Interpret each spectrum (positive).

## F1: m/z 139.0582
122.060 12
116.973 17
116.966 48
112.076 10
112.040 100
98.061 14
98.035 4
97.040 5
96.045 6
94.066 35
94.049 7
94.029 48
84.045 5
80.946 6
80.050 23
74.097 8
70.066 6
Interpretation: No confident match or formula. Eluted at 3.0 min.

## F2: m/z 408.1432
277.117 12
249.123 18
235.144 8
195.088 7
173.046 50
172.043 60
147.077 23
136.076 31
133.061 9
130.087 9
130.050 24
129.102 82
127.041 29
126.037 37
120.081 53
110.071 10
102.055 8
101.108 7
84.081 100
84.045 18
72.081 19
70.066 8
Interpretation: Small ions: 147.077 C5H11N2O3+, 136.076 C8H10NO+, 130.087 C6H12NO2+, 130.050 C5H8NO3+, 129.102 C6H13N2O+, 120.081 C8H10N+, 110.071 C5H8N3+, 102.055 C4H8NO2+, 101.108 C5H13N2+, 84.081 C5H10N+, 84.045 C4H6NO+, 72.081 C4H10N+, 70.066 C4H8N+. Ranked ion formulas (unconfirmed): C15H26N3O8S+ 0.28. Eluted at 3.3 min.

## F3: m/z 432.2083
262.104 22 [C9H16N3O6+]
261.145 12 [C11H21N2O5+]
244.093 16 [C9H14N3O5+]
183.113 16 [C9H15N2O2+]
172.073 20 [C6H10N3O3+]
156.078 14 [C6H10N3O2+]
155.046 10 [C6H7N2O3+]
147.076 22 [C5H11N2O3+]
143.118 18 [C7H15N2O+]
130.049 23 [C5H8NO3+]
129.103 14 [C6H13N2O+]
127.051 11 [C5H7N2O2+]
110.072 19 [C5H8N3+]
101.072 19 [C4H9N2O+]
88.040 10 [C3H6NO2+]
86.097 100 [C5H12N+]
86.061 11 [C4H8NO+]
84.082 18 [C5H10N+]
84.045 36 [C4H6NO+]
83.061 12 [C4H7N2+]
72.081 34 [C4H10N+]
70.066 48 [C4H8N+]
Interpretation: C17H30N5O8+; most likely C17H29N5O8 as [M+H]+. No structure assigned. This scan alone may not settle the call. Confidence 0.91. Eluted at 3.6 min.

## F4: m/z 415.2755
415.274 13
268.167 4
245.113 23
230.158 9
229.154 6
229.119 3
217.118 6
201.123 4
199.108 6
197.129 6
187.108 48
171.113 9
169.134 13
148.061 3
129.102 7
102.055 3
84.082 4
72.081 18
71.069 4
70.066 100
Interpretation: Small ions: 169.134 C9H17N2O+, 129.102 C6H13N2O+, 72.081 C4H10N+, 70.066 C4H8N+. Eluted at 3.0 min.

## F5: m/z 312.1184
312.119 39 [C13H18N3O6+ (precursor)]
294.111 7
266.186 8
248.104 7 [C12H14N3O3+ loss of CH2O2 + H2O]
226.119 14 [C10H16N3O3+ loss of C3H2O3]
213.123 73 [C10H17N2O3+ loss of C3HNO3]
208.108 30 [C10H14N3O2+]
197.128 32 [C10H17N2O2+]
195.076 34 [C9H11N2O3+]
194.092 8 [C9H12N3O2+]
179.081 26 [C9H11N2O2+]
177.066 22 [C9H9N2O2+]
169.134 25
136.076 6 [C8H10NO+]
129.102 8 [C6H13N2O+]
116.071 20 [C5H10NO2+]
110.072 52 [C5H8N3+]
98.061 7 [C5H8NO+]
84.081 19 [C5H10N+]
83.061 6 [C4H7N2+]
72.081 18 [C4H10N+]
70.066 100 [C4H8N+]
Interpretation: Best ion formula, uncertain: C13H18N3O6+. Confidence 0.60. Eluted at 3.4 min.

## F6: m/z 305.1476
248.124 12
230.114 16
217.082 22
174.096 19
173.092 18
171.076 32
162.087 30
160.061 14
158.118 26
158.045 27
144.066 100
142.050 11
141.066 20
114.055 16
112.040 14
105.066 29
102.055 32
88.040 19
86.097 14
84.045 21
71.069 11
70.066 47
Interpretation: Small ions: 173.092 C7H13N2O3+, 171.076 C7H11N2O3+, 158.118 C8H16NO2+, 144.066 C6H10NO3+, 142.050 C6H8NO3+, 141.066 C6H9N2O2+, 114.055 C5H8NO2+, 112.040 C5H6NO2+, 105.066 C3H9N2O2+, 102.055 C4H8NO2+, 88.040 C3H6NO2+, 86.097 C5H12N+, 84.045 C4H6NO+, 70.066 C4H8N+. Eluted at 4.0 min.

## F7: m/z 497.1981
330.117 14
289.103 43 [C11H17N2O7+]
277.111 7
210.080 11 [C13H10N2O+•]
205.090 27
204.087 44 [C8H14NO5+]
191.043 9
187.080 14
186.076 18 [C8H12NO4+]
169.069 13
168.066 21 [C8H10NO3+]
145.069 7
144.066 15 [C6H10NO3+]
139.059 52
138.055 100 [C7H8NO2+]
128.071 6 [C6H10NO2+]
127.059 19
126.055 71 [C6H8NO2+]
98.061 9 [C5H8NO+]
96.045 10 [C5H6NO+]
84.045 23 [C4H6NO+]
72.081 6 [C4H10N+]
Interpretation: Tentatively (NAG)(NAM)-None, CC(=O)NC1C(OC2C(CO)OC(O)C(NC(C)=O)C2OC(C)C(=O)O)OC(CO)C(O)C1O or a related isomer (C19H32N2O13, [M+H]+). Class: Organooxygen compounds. Confidence 0.70. Eluted at 2.9 min.
Chance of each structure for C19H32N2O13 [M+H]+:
0.22 (NAG)(NAM)-None, CC(=O)NC1C(OC2C(CO)OC(O)C(NC(C)=O)C2OC(C)C(=O)O)OC(CO)C(O)C1O
0.15 beta-MurNAc-(1->4)-GlcpNAc, CC(=O)NC1C(O)OC(CO)C(OC2OC(CO)C(O)C(OC(C)C(=O)O)C2NC(C)=O)C1O
0.63 something else

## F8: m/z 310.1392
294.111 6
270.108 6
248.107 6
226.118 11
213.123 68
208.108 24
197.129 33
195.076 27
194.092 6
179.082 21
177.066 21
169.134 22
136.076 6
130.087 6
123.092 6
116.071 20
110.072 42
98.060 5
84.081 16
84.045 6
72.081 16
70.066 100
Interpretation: Small ions: 169.134 C9H17N2O+, 136.076 C8H10NO+, 130.087 C6H12NO2+, 123.092 C7H11N2+, 116.071 C5H10NO2+, 110.072 C5H8N3+, 98.060 C5H8NO+, 84.081 C5H10N+, 84.045 C4H6NO+, 72.081 C4H10N+, 70.066 C4H8N+. Ranked ion formulas (unconfirmed): C14H20N3O5+ 0.34. Eluted at 3.4 min.

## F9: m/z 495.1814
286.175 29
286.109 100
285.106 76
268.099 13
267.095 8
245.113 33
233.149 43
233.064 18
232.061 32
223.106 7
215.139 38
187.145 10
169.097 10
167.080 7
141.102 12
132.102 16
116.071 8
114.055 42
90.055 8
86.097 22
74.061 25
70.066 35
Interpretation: Small ions: 169.097 C8H13N2O2+, 141.102 C7H13N2O+, 132.102 C6H14NO2+, 116.071 C5H10NO2+, 114.055 C5H8NO2+, 90.055 C3H8NO2+, 86.097 C5H12N+, 74.061 C3H8NO+. Eluted at 3.0 min.

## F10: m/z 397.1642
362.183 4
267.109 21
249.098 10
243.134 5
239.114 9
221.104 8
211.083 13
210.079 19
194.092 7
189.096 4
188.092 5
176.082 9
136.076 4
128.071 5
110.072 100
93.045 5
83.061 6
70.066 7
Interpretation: Small ions: 110.072 C5H8N3+, 93.045 C5H5N2+, 83.061 C4H7N2+. Eluted at 2.8 min.

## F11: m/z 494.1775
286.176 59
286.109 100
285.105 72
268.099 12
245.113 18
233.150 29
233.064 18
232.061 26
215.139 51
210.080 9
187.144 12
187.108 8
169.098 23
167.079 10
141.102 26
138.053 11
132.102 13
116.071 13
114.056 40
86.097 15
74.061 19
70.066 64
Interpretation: Small ions: 169.098 C8H13N2O2+, 141.102 C7H13N2O+, 132.102 C6H14NO2+, 116.071 C5H10NO2+, 114.056 C5H8NO2+, 86.097 C5H12N+, 74.061 C3H8NO+, 70.066 C4H8N+. Ranked ion formulas (unconfirmed): C22H28N3O10+ 0.10. Eluted at 3.0 min.

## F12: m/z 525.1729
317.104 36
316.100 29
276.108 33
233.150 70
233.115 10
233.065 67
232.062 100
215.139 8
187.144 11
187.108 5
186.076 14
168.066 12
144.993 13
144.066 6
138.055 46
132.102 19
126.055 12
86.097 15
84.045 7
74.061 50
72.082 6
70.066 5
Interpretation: Small ions: 168.066 C8H10NO3+, 144.066 C6H10NO3+, 138.055 C7H8NO2+, 132.102 C6H14NO2+, 126.055 C6H8NO2+, 86.097 C5H12N+, 84.045 C4H6NO+, 74.061 C3H8NO+. Eluted at 3.4 min.

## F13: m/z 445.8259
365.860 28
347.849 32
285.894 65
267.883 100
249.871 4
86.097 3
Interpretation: Likely inorganic or metal-containing ion. Confidence 0.80. Eluted at 3.8 min.

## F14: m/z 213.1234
144.077 5
140.034 100 [C6H6NO3+ loss of C4H11N]
116.071 78 [C5H10NO2+ loss of C5H7NO]
94.029 46 [C5H4NO+]
86.097 3
72.081 42 [C4H10N+]
70.066 27 [C4H8N+]
Interpretation: C10H17N2O3+; most likely C10H16N2O3 as [M+H]+. No structure assigned. Class: Carboxylic acids and derivatives. Confidence 0.89. Eluted at 2.6 min.
Chance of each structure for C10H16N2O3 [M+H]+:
0.16 Pro-Pro, O=C(O)C1CCCN1C(=O)C1CCCN1
0.84 something else

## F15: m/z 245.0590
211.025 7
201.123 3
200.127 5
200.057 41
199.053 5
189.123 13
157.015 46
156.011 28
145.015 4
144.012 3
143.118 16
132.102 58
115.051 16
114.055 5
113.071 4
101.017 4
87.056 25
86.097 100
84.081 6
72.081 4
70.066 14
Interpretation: C9H13N2O4S+; most likely C9H12N2O4S as [M+H]+. No structure assigned. Eluted at 3.9 min.

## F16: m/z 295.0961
295.094 49 [C10H19N2O6S+ (precursor)]
206.048 100 [C7H12NO4S+ loss of C3H7NO2]
190.053 69 [C7H12NO3S+]
174.076 38 [C7H12NO4+]
172.043 32 [C7H10NO2S+]
164.038 49 [C5H10NO3S+]
156.066 88 [C7H10NO3+]
150.077 47
147.011 46 [C5H7O3S+]
146.027 55 [C5H8NO2S+]
144.048 26 [C6H10NOS+]
138.055 29 [C7H8NO2+]
132.066 22 [C5H10NO3+]
126.037 21 [C6H8NS+]
121.084 28
120.081 34 [C8H10N+]
120.012 59 [C3H6NO2S+]
114.055 75 [C5H8NO2+]
112.040 33 [C5H6NO2+]
100.022 24 [C4H6NS+]
84.081 31 [C5H10N+]
84.045 29 [C4H6NO+]
Interpretation: Best ion formula, uncertain: C10H19N2O6S+. This spectrum alone may not be enough to confirm it. Confidence 0.68. Eluted at 3.1 min.

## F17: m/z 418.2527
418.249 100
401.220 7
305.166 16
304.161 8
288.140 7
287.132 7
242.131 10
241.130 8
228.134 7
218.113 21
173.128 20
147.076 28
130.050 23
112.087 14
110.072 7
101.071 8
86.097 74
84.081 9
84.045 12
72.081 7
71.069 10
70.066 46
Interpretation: Small ions: 173.128 C8H17N2O2+, 147.076 C5H11N2O3+, 130.050 C5H8NO3+, 112.087 C5H10N3+, 110.072 C5H8N3+, 101.071 C4H9N2O+, 86.097 C5H12N+, 84.081 C5H10N+, 84.045 C4H6NO+, 72.081 C4H10N+, 70.066 C4H8N+. Eluted at 3.0 min.

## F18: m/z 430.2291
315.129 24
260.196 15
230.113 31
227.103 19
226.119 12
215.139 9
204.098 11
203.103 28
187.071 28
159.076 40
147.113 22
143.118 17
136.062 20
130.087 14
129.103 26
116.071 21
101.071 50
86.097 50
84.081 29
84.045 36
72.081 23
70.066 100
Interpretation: Small ions: 159.076 C6H11N2O3+, 147.113 C6H15N2O2+, 136.062 C5H6N5+, 130.087 C6H12NO2+, 129.103 C6H13N2O+, 116.071 C5H10NO2+, 101.071 C4H9N2O+, 86.097 C5H12N+, 84.081 C5H10N+, 84.045 C4H6NO+, 72.081 C4H10N+, 70.066 C4H8N+. Ranked ion formulas (unconfirmed): C18H32N5O7+ 0.16. Eluted at 3.3 min.

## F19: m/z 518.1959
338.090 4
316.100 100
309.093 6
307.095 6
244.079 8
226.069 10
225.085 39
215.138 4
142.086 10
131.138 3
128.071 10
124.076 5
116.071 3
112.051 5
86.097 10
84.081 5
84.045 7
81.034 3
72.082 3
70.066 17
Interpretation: Small ions: 142.086 C7H12NO2+, 128.071 C6H10NO2+, 124.076 C7H10NO+, 112.051 C4H6N3O+, 86.097 C5H12N+, 84.081 C5H10N+, 84.045 C4H6NO+, 70.066 C4H8N+. Ranked ion formulas (unconfirmed): C25H32N3O7S+ 0.14. Eluted at 3.5 min.

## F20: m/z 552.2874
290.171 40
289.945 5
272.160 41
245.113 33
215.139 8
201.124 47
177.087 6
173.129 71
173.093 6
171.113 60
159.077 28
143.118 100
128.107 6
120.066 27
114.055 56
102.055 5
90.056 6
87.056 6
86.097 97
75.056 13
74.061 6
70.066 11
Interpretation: Small ions: 173.129 C8H17N2O2+, 171.113 C8H15N2O2+, 159.077 C6H11N2O3+, 143.118 C7H15N2O+, 128.107 C7H14NO+, 120.066 C4H10NO3+, 114.055 C5H8NO2+, 102.055 C4H8NO2+, 90.056 C3H8NO2+, 87.056 C3H7N2O+, 86.097 C5H12N+, 75.056 C2H7N2O+, 74.061 C3H8NO+, 70.066 C4H8N+. Eluted at 3.1 min.

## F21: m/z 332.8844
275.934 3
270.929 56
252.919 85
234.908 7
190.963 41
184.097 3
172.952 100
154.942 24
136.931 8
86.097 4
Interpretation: Likely inorganic or metal-containing ion. Confidence 0.80. Eluted at 3.8 min.

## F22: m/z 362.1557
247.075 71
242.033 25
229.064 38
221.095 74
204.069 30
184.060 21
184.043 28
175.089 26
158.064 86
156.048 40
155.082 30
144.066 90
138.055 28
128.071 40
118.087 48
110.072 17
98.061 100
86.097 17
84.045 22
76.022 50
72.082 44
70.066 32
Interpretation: Small ions: 155.082 C7H11N2O2+, 144.066 C6H10NO3+, 138.055 C7H8NO2+, 128.071 C6H10NO2+, 118.087 C5H12NO2+, 110.072 C5H8N3+, 98.061 C5H8NO+, 86.097 C5H12N+, 84.045 C4H6NO+. Eluted at 3.1 min.

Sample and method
Organism or sample type: Streptomyces clavuligerus
Instrument: Q Exactive
Study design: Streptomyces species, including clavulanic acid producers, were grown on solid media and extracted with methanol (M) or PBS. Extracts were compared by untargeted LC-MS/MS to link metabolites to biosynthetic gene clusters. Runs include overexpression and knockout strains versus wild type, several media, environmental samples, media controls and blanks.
Extract: methanol
Genotype: nocE overexpression
Data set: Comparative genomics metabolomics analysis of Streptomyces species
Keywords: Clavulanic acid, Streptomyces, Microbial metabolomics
